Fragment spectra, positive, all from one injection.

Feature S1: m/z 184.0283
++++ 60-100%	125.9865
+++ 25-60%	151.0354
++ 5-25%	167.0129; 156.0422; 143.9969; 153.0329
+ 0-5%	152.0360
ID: Reads as inorganic or metal-containing ion. This scan alone may not settle the call.

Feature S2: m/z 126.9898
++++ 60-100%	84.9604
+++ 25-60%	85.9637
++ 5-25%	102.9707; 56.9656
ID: Reads as inorganic or metal-containing ion.

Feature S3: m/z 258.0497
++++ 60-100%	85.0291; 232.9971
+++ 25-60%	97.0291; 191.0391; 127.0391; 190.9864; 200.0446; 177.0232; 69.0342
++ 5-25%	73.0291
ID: Low-mass fragments fit 127.0391 C6H7O3+, 97.0291 C5H5O2+, 85.0291 C4H5O2+. Formula: undetermined. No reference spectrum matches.

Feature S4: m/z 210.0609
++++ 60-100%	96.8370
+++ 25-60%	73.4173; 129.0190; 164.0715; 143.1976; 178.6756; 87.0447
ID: The ion is C6H12NO7+. Some main peaks are unassigned, so the spectrum may be mixed.

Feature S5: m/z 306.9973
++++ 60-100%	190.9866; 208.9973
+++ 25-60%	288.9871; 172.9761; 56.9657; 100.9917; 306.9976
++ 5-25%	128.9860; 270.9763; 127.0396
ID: Probably not a sample metabolite as such: calcium adduct ion, CaC8H11O10+.

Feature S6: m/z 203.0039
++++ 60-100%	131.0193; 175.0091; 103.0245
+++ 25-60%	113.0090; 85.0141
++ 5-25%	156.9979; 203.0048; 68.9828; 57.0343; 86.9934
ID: Neutral losses: CO to 175.0091, CH2O2 to 156.9979. Formula: undetermined. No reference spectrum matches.

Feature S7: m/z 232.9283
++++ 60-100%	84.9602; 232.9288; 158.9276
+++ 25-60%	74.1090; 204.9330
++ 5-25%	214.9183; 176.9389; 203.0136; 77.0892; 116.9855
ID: Reads as inorganic or metal-containing ion.

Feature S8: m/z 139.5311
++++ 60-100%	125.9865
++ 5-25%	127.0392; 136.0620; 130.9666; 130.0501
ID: Formula: undetermined. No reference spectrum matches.

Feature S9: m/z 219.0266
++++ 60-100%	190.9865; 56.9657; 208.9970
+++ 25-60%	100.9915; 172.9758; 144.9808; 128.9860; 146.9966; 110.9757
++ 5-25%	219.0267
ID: Probably not a sample metabolite as such: calcium adduct ion, CaC3H12N2O5Na+.

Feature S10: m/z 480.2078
++++ 60-100%	85.0291 [C4H5O2+]; 121.0652 [C8H9O+]; 145.0496 [C6H9O4+]
+++ 25-60%	187.0753 [C12H11O2+]; 205.0864 [C12H13O3+]; 265.1070; 247.0965 [C14H15O4+]; 127.0391 [C6H7O3+]; 97.0289 [C5H5O2+]
++ 5-25%	229.0858 [C14H13O3+]
ID: [M+NH4]+ of C20H30O12; a weak lead is OCC1OC(OCCc2ccc(OC3OC(CO)C(O)C(O)C3O)cc2)C(O)C(O)C1O or something close to it.

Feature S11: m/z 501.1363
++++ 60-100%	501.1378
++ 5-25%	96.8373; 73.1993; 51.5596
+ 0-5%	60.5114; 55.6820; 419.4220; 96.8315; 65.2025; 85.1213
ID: The ion is C20H30KO12+. This ion alone may not settle the call.

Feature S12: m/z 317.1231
++++ 60-100%	137.0600 [C8H9O2+ (C6H12O6 lost)]
+++ 25-60%	203.0709 [C12H11O3+ (C2H10O5 lost)]; 179.0705 [C10H11O3+ (C4H10O5 lost)]; 263.0920 [C14H15O5+ (3 H2O lost)]
++ 5-25%	151.0757 [C9H11O2+ (C5H10O6 lost)]; 165.0553 [C9H9O3+ (C5H12O5 lost)]; 245.0813 [C14H13O4+ (H8O4 lost)]; 85.0293 [C4H5O2+]; 97.0290 [C5H5O2+]; 161.0604 [C10H9O2+ (C4H12O6 lost)]
ID: [M+H]+ of C14H20O8; a weak lead is Hydroxytyrosol 1-O-glucoside, OCC1OC(OCCc2ccc(O)c(O)c2)C(O)C(O)C1O or something close to it.

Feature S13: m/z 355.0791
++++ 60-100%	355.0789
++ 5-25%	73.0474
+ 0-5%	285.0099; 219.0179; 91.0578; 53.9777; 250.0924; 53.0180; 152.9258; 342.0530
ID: The ion is C14H20KO8+. This ion alone may not settle the call.

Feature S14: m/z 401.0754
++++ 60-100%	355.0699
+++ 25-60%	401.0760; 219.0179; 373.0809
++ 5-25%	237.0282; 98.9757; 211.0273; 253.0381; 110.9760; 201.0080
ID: Neutral losses: CO to 373.0809, CH2O2 to 355.0699. Formula: undetermined. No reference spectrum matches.

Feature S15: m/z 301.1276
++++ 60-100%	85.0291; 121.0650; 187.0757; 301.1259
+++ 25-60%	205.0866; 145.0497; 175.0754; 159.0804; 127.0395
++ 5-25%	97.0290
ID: Neutral losses: C6H12O6 to 121.0650. Low-mass fragments fit 159.0804 C11H11O+, 145.0497 C6H9O4+, 127.0395 C6H7O3+, 121.0650 C8H9O+, 97.0290 C5H5O2+. Formula: undetermined. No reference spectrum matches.

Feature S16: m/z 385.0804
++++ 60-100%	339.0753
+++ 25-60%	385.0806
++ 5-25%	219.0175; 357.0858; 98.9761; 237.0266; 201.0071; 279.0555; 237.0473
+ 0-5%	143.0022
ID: Neutral losses: CO to 357.0858, CH2O2 to 339.0753. Formula: undetermined. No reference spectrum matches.

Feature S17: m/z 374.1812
++++ 60-100%	147.0443 [C9H7O2+]
+++ 25-60%	58.0661 [C3H8N+]; 341.1617
++ 5-25%	58.0453
ID: Ion formula probably C17H28NO8+.

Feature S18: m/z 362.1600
++++ 60-100%	58.0660 [C3H8N+]; 362.1598 [precursor]
++ 5-25%	267.0656 [C16H11O4+ (C3H13NO2 lost)]; 285.0768 [C16H13O5+ (C3H11NO lost)]; 302.1393 [C17H20NO4+ (C2H4O2 lost)]; 229.0867 [C14H13O3+ (C5H11NO3 lost)]; 225.0546
+ 0-5%	257.0824 [C15H13O4+ (C4H11NO2 lost)]; 276.1496; 247.8098
ID: Ion formula probably C19H24NO6+.

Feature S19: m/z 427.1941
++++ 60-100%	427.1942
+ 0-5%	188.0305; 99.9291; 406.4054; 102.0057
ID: The ion is C19H32NaO9+. This ion alone may not settle the call.

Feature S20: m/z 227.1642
++++ 60-100%	95.0501 [C6H7O+ (C7H16O2 lost)]
+++ 25-60%	227.1645 [precursor]; 99.0811 [C6H11O+ (C7H12O2 lost)]; 153.0925; 209.1545 [C13H21O2+ (H2O lost)]; 133.1007 [C10H13+ (C3H10O3 lost)]; 127.0759 [C7H11O2+ (C6H12O lost)]; 139.1117 [C9H15O+ (C4H8O2 lost)]; 99.0449 [C5H7O2+ (C8H16O lost)]; 173.1326 [C13H17+ (3 H2O lost)]
ID: Ion C13H23O3+, likely [M+H]+ of C13H22O3; structure open.

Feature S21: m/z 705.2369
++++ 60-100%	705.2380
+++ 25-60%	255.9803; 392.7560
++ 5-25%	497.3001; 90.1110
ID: The ion is C32H42NaO16+. This ion alone may not settle the call.

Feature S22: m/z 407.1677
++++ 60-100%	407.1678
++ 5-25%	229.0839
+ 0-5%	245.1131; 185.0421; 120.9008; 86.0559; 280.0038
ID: The ion is C19H28NaO8+.

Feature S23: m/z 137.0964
++++ 60-100%	137.0965 [precursor]; 122.0732 [C8H10O+•]
+++ 25-60%	109.1016 [C8H13+ (CO lost)]; 109.0652 [C7H9O+ (C2H4 lost)]; 67.0551 [C5H7+ (C4H6O lost)]
++ 5-25%	81.0708 [C6H9+ (C3H4O lost)]; 119.0863 [C9H11+ (H2O lost)]; 95.0498 [C6H7O+ (C3H6 lost)]; 84.0990; 107.0497 [C7H7O+ (C2H6 lost)]
ID: Ion C9H13O+, likely [M+H]+ of C9H12O; structure open. This scan alone may not settle the call.
Structure candidates for C9H12O [M+H]+, most likely first: 15% 2,3-di(ethylidene)-4H-pyran, CC=C1CC=COC1=CC; 8% 6-methoxyspiro[2.5]octa-5,7-diene, COC1=CCC2(C=C1)CC2; 8% 3-ethyl-5-methylphenol, CCc1cc(C)cc(O)c1; 4% 4-Ethylanisole, CCc1ccc(OC)cc1; 65% not listed

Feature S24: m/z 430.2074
++++ 60-100%	137.0599 [C8H9O2+]
++ 5-25%	251.1278 [C14H19O4+ (C6H13NO5 lost)]; 233.1181 [C14H17O3+ (C6H15NO6 lost)]
+ 0-5%	161.0595 [C10H9O2+]
ID: Ion C20H32NO9+, likely [M+NH4]+ of C20H28O9; structure open.

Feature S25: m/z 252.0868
++++ 60-100%	206.0817 [C11H12NO3+ (CH2O2 lost)]; 120.0812 [C8H10N+ phenylalanine immonium]
+++ 25-60%	188.0710 [C11H10NO2+ (CH2O2 + H2O lost)]
++ 5-25%	146.0607 [C9H8NO+ (C3H6O4 lost)]; 181.0717; 57.9358
+ 0-5%	63.9545
ID: [M+H]+ of C12H13NO5, probably n-carboxyacetyl-d-phenylalanine, O=C(O)CC(=O)NC(Cc1ccccc1)C(=O)O. Likely class: Carboxylic acids and derivatives.
Structure candidates for C12H13NO5 [M+H]+, most likely first: 75% n-carboxyacetyl-d-phenylalanine, O=C(O)CC(=O)NC(Cc1ccccc1)C(=O)O; 25% not listed

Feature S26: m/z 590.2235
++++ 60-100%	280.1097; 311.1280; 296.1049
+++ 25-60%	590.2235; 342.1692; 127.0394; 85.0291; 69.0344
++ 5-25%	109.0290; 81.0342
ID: Low-mass fragments fit 127.0394 C6H7O3+, 109.0290 C6H5O2+, 85.0291 C4H5O2+. Formula: undetermined. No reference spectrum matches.

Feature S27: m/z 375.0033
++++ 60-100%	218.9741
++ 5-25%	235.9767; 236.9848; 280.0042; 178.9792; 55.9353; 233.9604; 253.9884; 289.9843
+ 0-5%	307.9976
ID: Reads as inorganic or metal-containing ion.

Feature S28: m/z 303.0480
++++ 60-100%	157.0109 [C4H6NaO5+ (C9H6O2 lost)]
+++ 25-60%	303.0490 [precursor]; 169.0262 [C9H6NaO2+ (C4H6O5 lost)]; 147.0442 [C9H7O2+ (C4H5NaO5 lost)]
++ 5-25%	119.0496 [C8H7O+ (C5H5NaO6 lost)]
ID: [M+Na]+ of C13H12O7; best candidate, uncertain: 2-(p-coumaroyl)malic acid, O=C(O)CC(OC(=O)C=Cc1ccc(O)cc1)C(=O)O. Likely class: Cinnamic acids and derivatives.
Structure candidates for C13H12O7 [M+Na]+, most likely first: 65% 2-(p-coumaroyl)malic acid, O=C(O)CC(OC(=O)C=Cc1ccc(O)cc1)C(=O)O; 5% O=C(O)CC(O)C(=O)OC(=O)C=Cc1ccc(O)cc1; 30% not listed

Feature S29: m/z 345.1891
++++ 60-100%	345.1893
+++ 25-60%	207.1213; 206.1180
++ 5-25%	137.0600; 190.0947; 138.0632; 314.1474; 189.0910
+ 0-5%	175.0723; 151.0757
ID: Neutral losses: CH5N to 314.1474. Low-mass fragments fit 151.0757 C9H11O2+, 137.0600 C8H9O2+. Formula: undetermined. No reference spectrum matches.

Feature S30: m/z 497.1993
++++ 60-100%	497.1995 [precursor]
++ 5-25%	453.2101 [C21H34NaO9+ (CO2 lost)]; 411.1998 [C19H32NaO8+ (C3H2O3 lost)]; 289.0538 [C9H14NaO9+]
+ 0-5%	95.0499 [C6H7O+]; 86.0578
ID: Ion C22H34NaO11+, likely [M+Na]+ of C22H34O11; structure open.

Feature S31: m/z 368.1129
++++ 60-100%	368.1129 [precursor]
++ 5-25%	350.1013; 307.0604 [C18H11O5+ (C2H7NO lost)]; 190.0859 [C11H12NO2+ (C9H6O4 lost)]; 261.0555 [C17H9O3+ (C3H9NO3 lost)]
+ 0-5%	289.0511; 319.0597; 306.1916
ID: The ion is C20H18NO6+.

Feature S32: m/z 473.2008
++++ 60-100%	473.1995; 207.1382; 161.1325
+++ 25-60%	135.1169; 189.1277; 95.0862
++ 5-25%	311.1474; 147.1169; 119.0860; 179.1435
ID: Low-mass fragments fit 161.1325 C12H17+, 147.1169 C11H15+, 135.1169 C10H15+, 119.0860 C9H11+, 95.0862 C7H11+. Ranked ion formulas (unconfirmed): C27H29N4O2S+ 0.18. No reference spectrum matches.

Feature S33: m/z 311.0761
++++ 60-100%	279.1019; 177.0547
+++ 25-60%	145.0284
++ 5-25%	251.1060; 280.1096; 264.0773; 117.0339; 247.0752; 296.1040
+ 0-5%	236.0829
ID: The ion is C14H15O8+. This ion alone may not settle the call.

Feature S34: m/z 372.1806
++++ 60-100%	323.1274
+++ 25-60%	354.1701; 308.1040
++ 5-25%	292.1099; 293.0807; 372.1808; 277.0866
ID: Ion C21H26NO5+, likely [M+H]+ of C21H25NO5; structure open.
